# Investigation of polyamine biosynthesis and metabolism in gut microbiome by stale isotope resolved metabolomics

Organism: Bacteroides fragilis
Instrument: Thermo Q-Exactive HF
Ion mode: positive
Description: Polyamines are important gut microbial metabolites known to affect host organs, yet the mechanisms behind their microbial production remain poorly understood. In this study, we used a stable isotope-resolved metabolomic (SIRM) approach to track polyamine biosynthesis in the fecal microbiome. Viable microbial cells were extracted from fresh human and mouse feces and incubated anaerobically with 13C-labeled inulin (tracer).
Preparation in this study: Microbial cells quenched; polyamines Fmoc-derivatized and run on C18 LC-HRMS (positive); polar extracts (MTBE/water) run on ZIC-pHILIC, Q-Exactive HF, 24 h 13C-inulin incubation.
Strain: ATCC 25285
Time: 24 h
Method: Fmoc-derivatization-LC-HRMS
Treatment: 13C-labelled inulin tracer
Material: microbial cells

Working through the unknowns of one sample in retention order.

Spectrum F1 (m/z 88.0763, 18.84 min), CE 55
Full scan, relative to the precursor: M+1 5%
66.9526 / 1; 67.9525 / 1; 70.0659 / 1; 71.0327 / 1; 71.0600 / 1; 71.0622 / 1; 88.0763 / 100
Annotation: Likely formula C4H9NO ([M+H]+, ion C4H10NO+).

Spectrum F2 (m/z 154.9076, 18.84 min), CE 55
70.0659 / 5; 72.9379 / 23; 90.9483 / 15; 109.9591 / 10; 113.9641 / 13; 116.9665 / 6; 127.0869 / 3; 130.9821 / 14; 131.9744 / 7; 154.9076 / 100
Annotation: Reads as inorganic or metal-containing ion. The spectrum may be mixed.

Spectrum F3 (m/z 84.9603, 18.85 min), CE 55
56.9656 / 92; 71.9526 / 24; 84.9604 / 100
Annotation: Reads as inorganic or metal-containing ion.

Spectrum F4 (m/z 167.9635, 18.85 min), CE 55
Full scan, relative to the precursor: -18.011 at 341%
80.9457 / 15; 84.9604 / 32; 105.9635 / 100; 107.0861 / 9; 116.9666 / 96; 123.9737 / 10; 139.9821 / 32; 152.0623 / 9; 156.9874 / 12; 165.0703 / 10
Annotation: Reads as inorganic or metal-containing ion.

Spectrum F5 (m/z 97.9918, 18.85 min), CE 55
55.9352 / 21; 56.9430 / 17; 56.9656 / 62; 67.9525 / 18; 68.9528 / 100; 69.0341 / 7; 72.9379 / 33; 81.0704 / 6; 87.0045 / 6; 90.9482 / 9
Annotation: Reads as inorganic or metal-containing ion. The spectrum may be mixed.

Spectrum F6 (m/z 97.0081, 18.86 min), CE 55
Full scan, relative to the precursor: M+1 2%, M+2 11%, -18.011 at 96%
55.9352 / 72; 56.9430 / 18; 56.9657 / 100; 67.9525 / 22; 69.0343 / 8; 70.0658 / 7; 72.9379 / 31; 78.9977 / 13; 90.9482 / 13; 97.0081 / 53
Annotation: Reads as inorganic or metal-containing ion.

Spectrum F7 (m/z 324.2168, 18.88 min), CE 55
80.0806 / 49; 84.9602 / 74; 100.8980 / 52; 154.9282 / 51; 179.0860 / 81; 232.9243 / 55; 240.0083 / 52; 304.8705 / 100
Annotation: Ion formula probably C18H30NO4+. A better scan would help confirm this. Much of the strong signal is not assigned to this ion.

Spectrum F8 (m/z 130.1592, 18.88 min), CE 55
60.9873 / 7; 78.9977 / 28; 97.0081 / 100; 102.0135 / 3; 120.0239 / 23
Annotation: Ion formula probably C8H20N+. Much of the strong signal is not assigned to this ion. The spectrum may be mixed.

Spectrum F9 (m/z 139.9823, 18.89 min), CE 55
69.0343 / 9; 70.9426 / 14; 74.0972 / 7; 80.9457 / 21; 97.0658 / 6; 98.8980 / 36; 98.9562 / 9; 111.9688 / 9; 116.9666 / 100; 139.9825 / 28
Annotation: Reads as inorganic or metal-containing ion.

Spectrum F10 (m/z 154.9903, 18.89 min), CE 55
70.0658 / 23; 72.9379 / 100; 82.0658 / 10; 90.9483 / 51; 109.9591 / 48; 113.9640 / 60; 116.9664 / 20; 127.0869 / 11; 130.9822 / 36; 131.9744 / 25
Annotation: Reads as inorganic or metal-containing ion. The spectrum may be mixed.

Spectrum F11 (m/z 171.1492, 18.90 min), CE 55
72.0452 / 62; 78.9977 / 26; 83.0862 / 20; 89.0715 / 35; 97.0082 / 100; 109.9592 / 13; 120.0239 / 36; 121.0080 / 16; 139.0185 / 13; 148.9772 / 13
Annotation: Likely formula C9H18N2O ([M+H]+, ion C9H19N2O+). Much of the strong signal is not assigned to this ion. The spectrum may be mixed.

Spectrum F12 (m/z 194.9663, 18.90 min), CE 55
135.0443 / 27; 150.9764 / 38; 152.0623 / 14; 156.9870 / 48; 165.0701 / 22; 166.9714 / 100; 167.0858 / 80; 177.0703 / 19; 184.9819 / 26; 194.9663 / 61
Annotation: Neutral losses: CO to 166.9714, CO2 to 150.9764. The spectrum may be mixed.

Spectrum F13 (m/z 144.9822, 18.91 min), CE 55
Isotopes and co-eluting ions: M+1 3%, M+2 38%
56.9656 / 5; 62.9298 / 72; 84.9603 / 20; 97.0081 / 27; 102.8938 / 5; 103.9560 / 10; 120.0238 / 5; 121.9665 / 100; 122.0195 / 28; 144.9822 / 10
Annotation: Reads as inorganic or metal-containing ion. A better scan would help confirm this.

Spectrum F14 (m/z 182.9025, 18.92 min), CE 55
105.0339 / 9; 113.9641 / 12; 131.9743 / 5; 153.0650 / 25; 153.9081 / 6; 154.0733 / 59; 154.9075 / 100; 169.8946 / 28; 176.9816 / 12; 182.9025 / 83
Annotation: Reads as inorganic or metal-containing ion.

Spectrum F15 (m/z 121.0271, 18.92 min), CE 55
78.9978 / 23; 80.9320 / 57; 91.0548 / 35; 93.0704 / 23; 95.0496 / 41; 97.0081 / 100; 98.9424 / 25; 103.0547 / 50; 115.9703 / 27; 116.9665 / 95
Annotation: Not annotated. The spectrum may be mixed.

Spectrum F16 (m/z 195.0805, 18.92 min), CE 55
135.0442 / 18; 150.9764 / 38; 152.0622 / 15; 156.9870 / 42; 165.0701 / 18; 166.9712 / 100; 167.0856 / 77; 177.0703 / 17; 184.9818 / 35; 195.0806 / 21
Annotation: Ion formula C14H11O+; adduct and structure open. Much of the strong signal is not assigned to this ion. The spectrum may be mixed.

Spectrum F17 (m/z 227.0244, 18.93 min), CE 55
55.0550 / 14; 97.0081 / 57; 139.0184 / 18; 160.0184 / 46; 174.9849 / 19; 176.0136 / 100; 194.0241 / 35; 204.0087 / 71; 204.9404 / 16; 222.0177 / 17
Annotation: Small ions: 55.0550 C4H7+.

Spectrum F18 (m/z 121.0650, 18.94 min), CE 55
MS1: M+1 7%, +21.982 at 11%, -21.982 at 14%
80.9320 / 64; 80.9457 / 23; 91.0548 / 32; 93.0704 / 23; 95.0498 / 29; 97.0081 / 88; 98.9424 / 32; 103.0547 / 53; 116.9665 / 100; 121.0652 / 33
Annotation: Ion formula C8H9O+; adduct and structure open. Much of the strong signal is not assigned to this ion.

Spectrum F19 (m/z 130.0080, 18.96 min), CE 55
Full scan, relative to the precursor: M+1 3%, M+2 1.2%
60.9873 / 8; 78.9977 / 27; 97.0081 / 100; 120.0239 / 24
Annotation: Likely aluminium adduct ion: AlC3H5NO3+.

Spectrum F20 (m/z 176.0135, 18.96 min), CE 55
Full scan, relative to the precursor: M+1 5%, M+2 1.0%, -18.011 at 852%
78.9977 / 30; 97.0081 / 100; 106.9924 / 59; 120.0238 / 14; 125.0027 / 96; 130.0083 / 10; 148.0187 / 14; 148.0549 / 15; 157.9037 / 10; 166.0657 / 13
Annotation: Neutral losses: CO to 148.0187, CH2O2 to 130.0083.

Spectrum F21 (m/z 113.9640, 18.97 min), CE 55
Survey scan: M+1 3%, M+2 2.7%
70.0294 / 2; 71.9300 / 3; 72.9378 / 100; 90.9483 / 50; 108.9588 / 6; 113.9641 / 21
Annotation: Likely iron adduct ion: FeC2H4NO+.

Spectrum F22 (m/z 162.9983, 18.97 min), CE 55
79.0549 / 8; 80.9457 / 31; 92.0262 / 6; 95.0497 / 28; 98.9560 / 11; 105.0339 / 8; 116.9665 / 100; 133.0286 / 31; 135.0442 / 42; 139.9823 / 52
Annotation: No annotation. The spectrum may be mixed.

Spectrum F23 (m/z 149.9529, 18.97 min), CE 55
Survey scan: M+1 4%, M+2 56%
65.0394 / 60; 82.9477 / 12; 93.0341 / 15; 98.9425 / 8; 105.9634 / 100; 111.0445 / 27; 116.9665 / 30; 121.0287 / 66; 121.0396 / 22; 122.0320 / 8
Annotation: Neutral losses: CO2 to 105.9634.

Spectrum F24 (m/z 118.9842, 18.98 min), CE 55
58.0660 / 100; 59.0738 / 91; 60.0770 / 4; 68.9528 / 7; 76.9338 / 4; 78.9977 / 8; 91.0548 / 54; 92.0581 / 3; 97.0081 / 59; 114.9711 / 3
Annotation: Unknown.

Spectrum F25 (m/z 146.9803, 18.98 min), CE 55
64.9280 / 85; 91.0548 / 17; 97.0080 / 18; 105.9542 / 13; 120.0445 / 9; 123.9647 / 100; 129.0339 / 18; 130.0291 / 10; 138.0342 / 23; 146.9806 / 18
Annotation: Reads as inorganic or metal-containing ion.

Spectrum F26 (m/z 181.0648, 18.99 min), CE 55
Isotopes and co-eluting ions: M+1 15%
152.0623 / 43 (C12H8+•); 152.9071 / 3; 153.0701 / 92 (C12H9+ (CO lost)); 154.0734 / 4; 156.9746 / 4; 169.0650 / 4; 174.9851 / 49; 175.9845 / 5; 179.0813 / 8; 181.0650 / 100 (C13H9O+ (precursor))
Annotation: Likely formula C13H8O ([M+H]+, ion C13H9O+).
Ranked candidates for C13H8O [M+H]+: Fluorenone, O=C1c2ccccc2-c2ccccc21 0.40; Phenalen-1-one, O=C1C=Cc2cccc3cccc1c23 0.06; not listed 0.54

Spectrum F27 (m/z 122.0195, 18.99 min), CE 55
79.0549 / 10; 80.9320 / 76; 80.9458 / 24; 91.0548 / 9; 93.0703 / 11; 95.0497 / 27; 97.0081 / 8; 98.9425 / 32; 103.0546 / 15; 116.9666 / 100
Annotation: No annotation. The spectrum may be mixed.

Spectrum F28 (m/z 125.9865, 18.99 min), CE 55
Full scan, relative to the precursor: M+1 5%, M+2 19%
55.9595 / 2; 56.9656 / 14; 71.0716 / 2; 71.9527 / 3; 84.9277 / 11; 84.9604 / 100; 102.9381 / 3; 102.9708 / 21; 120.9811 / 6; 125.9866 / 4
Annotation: Likely calcium adduct ion: CaC3H4NO2+.

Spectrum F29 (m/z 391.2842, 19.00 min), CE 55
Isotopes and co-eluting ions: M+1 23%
61.9167 / 6; 68.0923 / 6; 70.8957 / 7; 75.0882 / 6; 76.9257 / 8; 77.0596 / 6 (C3H9O2+); 149.0235 / 100 (C8H5O3+); 206.9750 / 12; 295.0464 / 6; 304.8751 / 10
Annotation: Ion formula probably C24H39O4+. Class: Benzene and substituted derivatives.

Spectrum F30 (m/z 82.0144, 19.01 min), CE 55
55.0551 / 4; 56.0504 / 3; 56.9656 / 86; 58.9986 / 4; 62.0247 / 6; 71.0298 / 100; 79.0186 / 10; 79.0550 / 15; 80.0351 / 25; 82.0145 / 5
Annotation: Unassigned. The spectrum may be mixed.

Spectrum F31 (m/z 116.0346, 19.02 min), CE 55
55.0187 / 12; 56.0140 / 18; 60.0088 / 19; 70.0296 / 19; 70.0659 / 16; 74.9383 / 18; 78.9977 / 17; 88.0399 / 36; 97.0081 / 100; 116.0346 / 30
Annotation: Likely formula C4H5NO3 ([M+H]+, ion C4H6NO3+). Much of the strong signal is not assigned to this ion.

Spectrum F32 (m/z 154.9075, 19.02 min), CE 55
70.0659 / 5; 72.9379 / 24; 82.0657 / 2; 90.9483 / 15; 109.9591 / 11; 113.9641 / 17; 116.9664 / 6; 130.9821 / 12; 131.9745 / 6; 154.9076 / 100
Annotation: Reads as inorganic or metal-containing ion. The spectrum may be mixed.

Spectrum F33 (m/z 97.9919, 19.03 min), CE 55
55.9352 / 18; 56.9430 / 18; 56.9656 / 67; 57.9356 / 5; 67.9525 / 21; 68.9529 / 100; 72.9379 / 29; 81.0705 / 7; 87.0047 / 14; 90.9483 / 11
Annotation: Reads as inorganic or metal-containing ion. The spectrum may be mixed.

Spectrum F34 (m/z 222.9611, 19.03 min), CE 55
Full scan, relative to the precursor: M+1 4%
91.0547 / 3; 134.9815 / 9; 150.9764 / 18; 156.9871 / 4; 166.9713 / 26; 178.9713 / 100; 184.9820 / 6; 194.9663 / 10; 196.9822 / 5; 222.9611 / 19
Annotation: Reads as inorganic or metal-containing ion.
